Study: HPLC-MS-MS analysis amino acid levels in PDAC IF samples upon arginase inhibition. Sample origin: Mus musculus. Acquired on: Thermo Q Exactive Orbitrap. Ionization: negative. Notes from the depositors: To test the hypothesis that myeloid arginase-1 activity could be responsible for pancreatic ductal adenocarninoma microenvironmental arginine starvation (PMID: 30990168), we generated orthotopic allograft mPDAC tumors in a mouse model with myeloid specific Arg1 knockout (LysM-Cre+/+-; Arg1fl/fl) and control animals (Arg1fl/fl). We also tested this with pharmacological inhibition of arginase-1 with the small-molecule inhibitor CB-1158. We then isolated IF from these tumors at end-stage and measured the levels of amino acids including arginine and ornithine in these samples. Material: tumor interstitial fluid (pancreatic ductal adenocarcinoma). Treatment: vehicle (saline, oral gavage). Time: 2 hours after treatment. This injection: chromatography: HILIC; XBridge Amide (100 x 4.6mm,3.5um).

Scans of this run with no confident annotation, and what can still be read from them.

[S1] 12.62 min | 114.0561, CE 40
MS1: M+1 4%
strong (>30%): 114.0561 [C5H8NO2- precursor]
weak (<5%): 71.0140 [C3H3O2-] 66.0348 [C4H4N-] 80.0760 78.9359
-> Best ion formula, uncertain: C5H8NO2-. Confidence 0.81.

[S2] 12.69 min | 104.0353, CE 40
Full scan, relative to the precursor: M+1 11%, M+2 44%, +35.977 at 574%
strong (>30%): 72.0091 [C2H2NO2-] 74.0250 [C2H4NO2- glycinate] 84.0564 104.0352 [C3H6NO3- precursor]
-> Likely SERINE, NC(CO)C(=O)O (C3H7NO3, [M-H]-). This scan alone may not settle the call. Confidence 0.83.
Structure candidates for C3H7NO3 [M-H]-, most likely first: SERINE, NC(CO)C(=O)O, p=0.83 | other, p=0.17

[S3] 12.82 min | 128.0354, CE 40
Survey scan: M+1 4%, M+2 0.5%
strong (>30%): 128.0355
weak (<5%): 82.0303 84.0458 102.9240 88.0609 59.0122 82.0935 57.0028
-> Best ion formula, uncertain: C5H6NO3-.

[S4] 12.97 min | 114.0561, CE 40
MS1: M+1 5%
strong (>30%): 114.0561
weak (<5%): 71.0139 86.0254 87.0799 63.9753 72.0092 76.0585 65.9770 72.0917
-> The ion is C5H8NO2-. This scan alone may not settle the call.

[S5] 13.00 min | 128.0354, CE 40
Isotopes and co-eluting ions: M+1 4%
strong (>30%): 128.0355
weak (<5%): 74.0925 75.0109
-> The ion is C5H6NO3-. This scan alone may not settle the call.

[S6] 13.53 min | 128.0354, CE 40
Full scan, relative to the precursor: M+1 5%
strong (>30%): 128.0356 [C5H6NO3- precursor]
weak (<5%): 82.0303 [C4H4NO-] 56.0452
-> The ion is C5H6NO3-. This scan alone may not settle the call. Confidence 0.98.

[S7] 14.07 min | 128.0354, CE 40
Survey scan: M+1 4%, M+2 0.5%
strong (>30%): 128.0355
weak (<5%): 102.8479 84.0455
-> The ion is C5H6NO3-. This scan alone may not settle the call.

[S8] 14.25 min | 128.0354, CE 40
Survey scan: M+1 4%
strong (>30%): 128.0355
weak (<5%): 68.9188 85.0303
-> The ion is C5H6NO3-. This scan alone may not settle the call.

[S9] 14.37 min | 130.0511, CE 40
strong (>30%): 88.0407 [C3H6NO2-]
medium (5-30%): 130.0507 [C5H8NO3- precursor] 99.0465 86.9817 75.8858
-> Best ion formula, uncertain: C5H8NO3-. Confidence 0.52. The spectrum may be mixed.

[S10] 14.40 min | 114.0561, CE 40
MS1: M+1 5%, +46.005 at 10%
strong (>30%): 114.0562 [C5H8NO2- precursor]
medium (5-30%): 71.0140 [C3H3O2-]
weak (<5%): 56.9141 78.9232
-> Best ion formula, uncertain: C5H8NO2-. Confidence 0.68.

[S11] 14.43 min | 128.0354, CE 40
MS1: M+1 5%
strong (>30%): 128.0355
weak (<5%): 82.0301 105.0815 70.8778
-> Best ion formula, uncertain: C5H6NO3-.

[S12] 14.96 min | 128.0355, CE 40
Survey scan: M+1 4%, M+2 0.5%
strong (>30%): 128.0355 [C5H6NO3- precursor]
weak (<5%): 82.0301 [C4H4NO-] 52.8955
-> The ion is C5H6NO3-. This scan alone may not settle the call. Confidence 0.97.
